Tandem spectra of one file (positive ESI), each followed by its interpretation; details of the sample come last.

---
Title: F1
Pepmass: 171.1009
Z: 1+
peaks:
  69.0704: 999  # C5H9+
  107.0856: 916  # C8H11+ (CH2O2 + H2O lost)
  153.0907: 750  # C9H13O2+ (H2O lost)
  130.9661: 740
  125.0958: 686  # C8H13O+ (CH2O2 lost)
  109.1013: 434  # C8H13+ (CH2O3 lost)
  83.0860: 427  # C6H11+ (C3H4O3 lost)
  171.1009: 381  # C9H15O3+ precursor
  93.0701: 374  # C7H9+ (C2H6O3 lost)
  111.0804: 362  # C7H11O+ (C2H4O2 lost)
Interpretation: C9H15O3+; most likely C9H14O3 as [M+H]+. No structure assigned. A better scan would help confirm this. Elutes at 430 s.
Candidates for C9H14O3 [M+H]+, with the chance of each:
4-hydroxybut-2-enyl 2-methylbut-2-enoate, CC=C(C)C(=O)OCC=CCO 0.18
Myrotheciumone A, CC1C2CC(=O)OC2CC1(C)O 0.04
none of these 0.78

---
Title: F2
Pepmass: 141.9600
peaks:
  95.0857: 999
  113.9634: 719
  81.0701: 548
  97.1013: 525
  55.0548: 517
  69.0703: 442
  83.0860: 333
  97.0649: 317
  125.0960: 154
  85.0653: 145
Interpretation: No confident formula. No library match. Elutes at 430 s.

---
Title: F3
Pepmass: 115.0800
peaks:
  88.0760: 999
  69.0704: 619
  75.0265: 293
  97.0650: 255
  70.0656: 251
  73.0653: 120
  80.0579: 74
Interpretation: No confident formula. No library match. Elutes at 430 s.

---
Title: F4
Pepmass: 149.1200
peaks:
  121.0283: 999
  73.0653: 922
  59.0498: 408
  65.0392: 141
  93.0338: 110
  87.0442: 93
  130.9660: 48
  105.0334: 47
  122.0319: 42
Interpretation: No confident formula. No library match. Elutes at 430 s.

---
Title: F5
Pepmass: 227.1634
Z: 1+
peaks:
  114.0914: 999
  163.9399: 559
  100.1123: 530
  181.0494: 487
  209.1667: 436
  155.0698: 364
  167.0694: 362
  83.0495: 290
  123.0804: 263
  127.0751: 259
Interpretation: C13H23O3+; most likely C13H22O3 as [M+H]+. No structure assigned. Much of the strong signal is not assigned to this ion. Elutes at 430 s.

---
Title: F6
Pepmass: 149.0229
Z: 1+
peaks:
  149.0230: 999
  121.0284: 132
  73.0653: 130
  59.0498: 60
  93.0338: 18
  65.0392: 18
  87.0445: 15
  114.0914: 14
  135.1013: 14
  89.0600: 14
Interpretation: Composition C8H5O3+; not identified further. May be an in-source fragment. Elutes at 431 s.

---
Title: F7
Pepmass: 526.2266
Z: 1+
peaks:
  299.1264: 999  # C18H19O4+
  151.0749: 911  # C9H11O2+
  317.1378: 823  # C18H21O5+
  137.0593: 767  # C8H9O2+
  175.0745: 606  # C11H11O2+
  271.0946: 559
  273.1105: 399  # C16H17O4+
  149.0591: 85  # C9H9O2+
  463.4080: 74
  267.0986: 67
Interpretation: [M+NH4]+ of C25H32O11; a weak lead is 4,7'-Epoxy-3'-methoxy-4',5,9,9'-lignanetetrol 9'-glucoside, COc1cc(C2Oc3c(O)cc(CCCO)cc3C2COC2OC(CO)C(O)C(O)C2O)ccc1O or something close to it. Likely class: 2-arylbenzofuran flavonoids. Elutes at 431 s.
Candidates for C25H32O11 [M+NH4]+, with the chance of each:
4,7'-Epoxy-3'-methoxy-4',5,9,9'-lignanetetrol 9'-glucoside, COc1cc(C2Oc3c(O)cc(CCCO)cc3C2COC2OC(CO)C(O)C(O)C2O)ccc1O 0.28
Massonianoside D, COc1cc(C2Oc3c(O)cc(CCCO)cc3C2CO)ccc1OC1OC(CO)C(O)C(O)C1O 0.04
none of these 0.68

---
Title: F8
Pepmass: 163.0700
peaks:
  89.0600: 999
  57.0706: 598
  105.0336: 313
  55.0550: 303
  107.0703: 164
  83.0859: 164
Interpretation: Fragments with one fitting formula: 107.0703 C4H11O3+, 89.0600 C4H9O2+. No confident formula. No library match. Elutes at 435 s.

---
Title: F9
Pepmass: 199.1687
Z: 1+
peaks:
  69.0705: 999  # C5H9+
  111.1170: 502  # C8H15+ (C4H8O2 lost)
  74.0970: 193
  128.9505: 132
  96.9612: 93
  135.0800: 87
  83.0860: 85  # C6H11+
  114.9716: 78
  135.9453: 70
  107.0859: 68  # C8H11+ (C4H12O2 lost)
Interpretation: C12H23O2+; most likely C12H22O2 as [M+H]+. No structure assigned. Elutes at 435 s.

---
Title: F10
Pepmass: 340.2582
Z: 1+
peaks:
  322.2472: 999  # C18H32N3O2+ (H2O lost)
  340.2576: 558  # C18H34N3O3+ precursor
  209.1644: 411  # C12H21N2O+
  227.1744: 282  # C12H23N2O2+
  114.0917: 134  # C6H12NO+
  323.2514: 131
Interpretation: Likely O=C1CCCCCNC(=O)CCCCCNC(=O)CCCCCN1 (C18H33N3O3, [M+H]+). Elutes at 436 s.
Candidates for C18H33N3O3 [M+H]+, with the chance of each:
O=C1CCCCCNC(=O)CCCCCNC(=O)CCCCCN1 0.75
none of these 0.25

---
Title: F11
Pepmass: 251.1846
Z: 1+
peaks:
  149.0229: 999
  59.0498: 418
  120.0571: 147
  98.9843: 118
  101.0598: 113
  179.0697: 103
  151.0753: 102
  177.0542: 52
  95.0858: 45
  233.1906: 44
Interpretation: Best ion formula, uncertain: C12H27O5+. The call may need more than this one scan. Much of the strong signal is not assigned to this ion. Elutes at 436 s.

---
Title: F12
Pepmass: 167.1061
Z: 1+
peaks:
  149.0230: 999
  121.1010: 903  # C9H13+ (CH2O2 lost)
  84.9600: 424
  73.0653: 371  # C4H9O+ (C6H6O lost)
  167.1064: 365  # C10H15O2+ precursor
  111.0206: 296
  89.0601: 275
  139.1114: 220  # C9H15O+ (CO lost)
  107.0854: 216  # C8H11+ (C2H4O2 lost)
  93.0701: 172  # C7H9+ (C3H6O2 lost)
Interpretation: C10H15O2+; most likely C10H14O2 as [M+H]+. No structure assigned. Elutes at 436 s.
Candidates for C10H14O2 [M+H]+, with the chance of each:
Idramantone, O=C1C2CC3CC1CC(O)(C3)C2 0.07
Nepetalactone, CC1=COC(=O)C2C(C)CCC12 0.05
Wine lactone, CC1=CC2OC(=O)C(C)C2CC1 0.05
none of these 0.83

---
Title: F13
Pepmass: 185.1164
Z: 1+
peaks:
  121.1011: 999  # C9H13+ (CH2O2 + H2O lost)
  117.9798: 381
  139.1115: 347  # C9H15O+ (CH2O2 lost)
  107.0857: 304  # C8H11+ (C2H6O3 lost)
  99.9694: 255
  167.1059: 234  # C10H15O2+ (H2O lost)
  143.0633: 195
  93.0701: 194  # C7H9+ (C3H8O3 lost)
  81.0703: 153  # C6H9+
  149.1324: 148
Interpretation: C10H17O3+; most likely C10H16O3 as [M+H]+. No structure assigned. Elutes at 437 s.

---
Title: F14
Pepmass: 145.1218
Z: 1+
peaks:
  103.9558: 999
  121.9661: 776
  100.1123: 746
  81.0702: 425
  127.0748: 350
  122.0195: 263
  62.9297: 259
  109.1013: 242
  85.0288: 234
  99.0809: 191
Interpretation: C8H17O2+; most likely C8H16O2 as [M+H]+. No structure assigned. Much of the strong signal is not assigned to this ion. Elutes at 438 s.

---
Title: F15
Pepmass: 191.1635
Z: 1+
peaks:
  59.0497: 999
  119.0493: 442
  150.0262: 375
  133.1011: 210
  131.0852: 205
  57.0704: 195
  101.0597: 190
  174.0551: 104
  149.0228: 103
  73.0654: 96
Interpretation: Best ion formula, uncertain: C10H23O3+. A better scan would help confirm this. Elutes at 438 s.

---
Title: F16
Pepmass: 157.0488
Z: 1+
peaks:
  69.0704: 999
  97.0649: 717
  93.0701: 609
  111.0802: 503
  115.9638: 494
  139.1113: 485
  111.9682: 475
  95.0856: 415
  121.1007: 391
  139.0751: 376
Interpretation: Best ion formula, uncertain: C7H9O4+. A better scan would help confirm this. Elutes at 439 s.

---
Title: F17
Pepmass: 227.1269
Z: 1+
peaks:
  114.0914: 999
  163.9402: 572
  100.1121: 363
  141.0906: 332  # C8H13O2+ (C4H6O2 lost)
  209.1656: 298
  149.1320: 191  # C11H17+ (CH2O4 lost)
  149.0595: 185  # C9H9O2+ (C3H10O2 lost)
  109.1013: 185  # C8H13+
  121.1011: 184  # C9H13+
  83.0859: 175  # C6H11+
Interpretation: C12H19O4+; most likely C12H18O4 as [M+H]+. No structure assigned. Elutes at 442 s.

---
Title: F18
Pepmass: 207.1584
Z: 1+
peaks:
  73.0652: 999  # C4H9O+
  147.0799: 796
  119.0853: 209  # C9H11+ (CH12O4 lost)
  59.0498: 199  # C3H7O+
  91.0544: 90  # C7H7+
  161.0592: 66
  148.0831: 55
Interpretation: C10H23O4+; most likely C10H22O4 as [M+H]+. No structure assigned. A better scan would help confirm this. Elutes at 442 s.
Candidates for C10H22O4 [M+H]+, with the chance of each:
COCC(C)OCC(C)OCC(C)O 0.11
none of these 0.89

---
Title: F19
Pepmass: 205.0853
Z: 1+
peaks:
  149.0230: 999  # C8H5O3+ (C4H8 lost)
  123.0803: 368  # C8H11O+ (C4H2O2 lost)
  187.0961: 337
  101.0600: 234  # C5H9O2+
  141.0905: 222
  87.0444: 216  # C4H7O2+
  95.0858: 213
  169.0855: 202
  163.9399: 187
  111.0442: 187  # C6H7O2+ (C6H6O lost)
Interpretation: Tentatively Monobutyl phthalate, CCCCOC(=O)c1ccccc1C(=O)O (C12H14O4, [M+H-H2O]+). Elutes at 443 s.
Candidates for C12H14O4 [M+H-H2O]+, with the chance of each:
Monobutyl phthalate, CCCCOC(=O)c1ccccc1C(=O)O 0.58
none of these 0.42

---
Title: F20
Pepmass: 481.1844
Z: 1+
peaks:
  137.0593: 999  # C8H9O2+
  297.1115: 271  # C18H17O4+
  153.1269: 252  # C10H17O+
  265.0860: 250  # C17H13O3+
  285.1115: 194  # C17H17O4+
  140.1433: 188
  58.0657: 86
  344.9204: 69
  151.1121: 67  # C10H15O+
  135.1166: 66  # C10H15+
Interpretation: Best ion formula, uncertain: C27H29O8+. Elutes at 444 s.

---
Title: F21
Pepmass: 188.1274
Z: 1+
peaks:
  170.1170: 999  # C9H16NO2+ (H2O lost)
  125.0958: 703  # C8H13O+ (CH5NO2 lost)
  107.0857: 627  # C8H11+ (CH7NO3 lost)
  152.1063: 588  # C9H14NO+ (2 H2O lost)
  153.0908: 479  # C9H13O2+ (H2O + NH3 lost)
  142.1219: 453  # C8H16NO+ (CH2O2 lost)
  135.0797: 320  # C9H11O+ (2 H2O + NH3 lost)
  97.1013: 317  # C7H13+ (C2H5NO3 lost)
  79.0546: 257  # C6H7+
  124.1121: 228  # C8H14N+ (CH2O2 + H2O lost)
Interpretation: Tentatively 9-amino-9-oxononanoic acid, NC(=O)CCCCCCCC(=O)O (C9H17NO3, [M+H]+). Likely class: Fatty Acyls. Elutes at 446 s.
Candidates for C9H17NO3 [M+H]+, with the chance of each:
9-amino-9-oxononanoic acid, NC(=O)CCCCCCCC(=O)O 0.51
8-amino-7-oxononanoic acid, CC(N)C(=O)CCCCCC(=O)O 0.07
8-amino-2-methyl-8-oxooctanoic acid, CC(CCCCCC(N)=O)C(=O)O 0.05
none of these 0.37

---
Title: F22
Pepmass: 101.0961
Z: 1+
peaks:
  55.0549: 999  # C4H7+ (C2H6O lost)
  83.0495: 545
  59.0498: 429  # C3H7O+ (C3H6 lost)
  74.0604: 219
  74.0968: 206
  57.0704: 129  # C4H9+ (C2H4O lost)
  59.0609: 67
  53.0391: 58  # C4H5+ (C2H8O lost)
  60.0449: 56
Interpretation: C6H13O+; most likely C6H12O as [M+H]+. No structure assigned. Elutes at 447 s.
Candidates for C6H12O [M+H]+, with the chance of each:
Methyl isobutyl ketone, CC(=O)CC(C)C 0.46
none of these 0.54

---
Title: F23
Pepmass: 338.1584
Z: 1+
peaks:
  239.1059: 999  # C16H15O2+ (CH9NO4 lost)
  237.0903: 818  # C16H13O2+
  267.1004: 383  # C17H15O3+ (H9NO3 lost)
  285.1107: 324  # C17H17O4+ (2 H2O + NH3 lost)
  221.0957: 254  # C16H13O+
  211.1113: 232  # C15H15O+
  249.0896: 211  # C17H13O2+ (H11NO4 lost)
  255.1008: 137  # C16H15O3+ (CH9NO3 lost)
  209.0957: 124  # C15H13O+
  240.1081: 114
Interpretation: C17H24NO6+; most likely C17H20O6 as [M+NH4]+. No structure assigned. Elutes at 447 s.

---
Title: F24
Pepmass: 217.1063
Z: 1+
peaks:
  69.0704: 999  # C5H9+
  155.0699: 960  # C8H11O3+ (C2H6O2 lost)
  173.0804: 879  # C8H13O4+ (C2H4O lost)
  111.1169: 692  # C8H15+
  217.1061: 586  # C10H17O5+ precursor
  111.0441: 508  # C6H7O2+
  89.0600: 192  # C4H9O2+
  97.1014: 171  # C7H13+
  101.0599: 151  # C5H9O2+
  83.0496: 130  # C5H7O+
Interpretation: C10H17O5+; most likely C10H16O5 as [M+H]+. No structure assigned. Elutes at 447 s.
Candidates, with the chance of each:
Lactone G (AA-DEG), O=C1CCCCC(=O)OCCOCCO1 as [M+H]+ 0.30
bis(2-hydroxyethyl) hexanedioate, O=C(CCCCC(=O)OCCO)OCCO as [M+H-H2O]+ 0.10
6-[2-(2-hydroxyethoxy)ethoxy]-6-oxohexanoic acid, O=C(O)CCCCC(=O)OCCOCCO as [M+H-H2O]+ 0.03
none of these 0.57

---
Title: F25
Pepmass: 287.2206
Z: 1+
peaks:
  119.0854: 999  # C9H11+
  69.0704: 358  # C5H9+
  111.1168: 320  # C8H15+
  135.0801: 284  # C9H11O+
  107.0496: 234  # C7H7O+
  95.0495: 140  # C6H7O+
  207.1018: 98
  189.0913: 61
  229.1433: 51  # C12H21O4+ (C4H10 lost)
Interpretation: Likely 2,2,4-Trimethyl-1,3-pentadienol diisobutyrate, CC(C)C(=O)OCC(C)(C)C(OC(=O)C(C)C)C(C)C (C16H30O4, [M+H]+). Elutes at 448 s.
Candidates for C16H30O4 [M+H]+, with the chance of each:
2,2,4-Trimethyl-1,3-pentadienol diisobutyrate, CC(C)C(=O)OCC(C)(C)C(OC(=O)C(C)C)C(C)C 0.80
none of these 0.20

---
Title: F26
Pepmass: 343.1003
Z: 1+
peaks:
  181.0490: 999  # C9H9O4+
  247.0259: 355
  81.0342: 122  # C5H5O+
  163.0751: 117  # C10H11O2+
  98.9844: 68
  89.0600: 47  # C4H9O2+
  155.0698: 47  # C8H11O3+
Interpretation: [M+H-H2O]+ of C15H20O10; a weak lead is COc1cc(C(=O)OCC2OC(O)C(O)C(O)C2O)cc(OC)c1O or something close to it. Elutes at 448 s.
Candidates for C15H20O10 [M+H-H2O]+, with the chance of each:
COc1cc(C(=O)OCC2OC(O)C(O)C(O)C2O)cc(OC)c1O 0.68
none of these 0.32

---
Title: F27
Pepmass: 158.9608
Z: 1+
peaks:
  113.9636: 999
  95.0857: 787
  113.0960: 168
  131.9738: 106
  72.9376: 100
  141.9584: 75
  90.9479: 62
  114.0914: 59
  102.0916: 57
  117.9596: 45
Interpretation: Reads as inorganic or metal-containing ion. Elutes at 448 s.

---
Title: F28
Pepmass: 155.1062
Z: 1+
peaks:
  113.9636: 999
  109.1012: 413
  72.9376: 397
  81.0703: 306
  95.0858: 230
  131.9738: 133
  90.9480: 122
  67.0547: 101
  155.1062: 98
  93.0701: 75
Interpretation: C9H15O2+; most likely C9H14O2 as [M+H]+. No structure assigned. Much of the strong signal is not assigned to this ion. Elutes at 449 s.

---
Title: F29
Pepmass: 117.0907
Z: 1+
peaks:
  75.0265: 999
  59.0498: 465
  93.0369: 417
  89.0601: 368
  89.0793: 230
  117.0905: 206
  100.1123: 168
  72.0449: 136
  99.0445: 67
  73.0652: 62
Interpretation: C6H13O2+; most likely C6H12O2 as [M+H]+. No structure assigned. Much of the strong signal is not assigned to this ion. Elutes at 450 s.

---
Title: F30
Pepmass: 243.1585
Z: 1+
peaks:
  59.0497: 999  # C3H7O+
  141.0910: 343  # C8H13O2+
  161.0959: 292  # C11H13O+ (C2H10O3 lost)
  179.1066: 290  # C11H15O2+ (C2H8O2 lost)
  153.0908: 171  # C9H13O2+ (C4H10O2 lost)
  207.1021: 158
  142.1587: 157
  107.0855: 154  # C8H11+
  93.0702: 110  # C7H9+
  109.0646: 110  # C7H9O+
Interpretation: Best ion formula, uncertain: C13H23O4+. Elutes at 451 s.
Candidates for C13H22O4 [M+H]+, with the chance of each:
C=C(C)C(O)CCC(=C)C1COC(C)(C)OO1 0.15
CCOC1OC(C)(C)C(C)(C#CC(C)(C)O)O1 0.03
CC1(C)OCC2OC(C(C)(C)C)=CC(O)C2O1 0.03
none of these 0.79

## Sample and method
Listed for the study as a whole: Bacteria, Fungi
MS platform: Q Exactive Plus
Setting: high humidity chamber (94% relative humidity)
Material: building material coupon swab
Title: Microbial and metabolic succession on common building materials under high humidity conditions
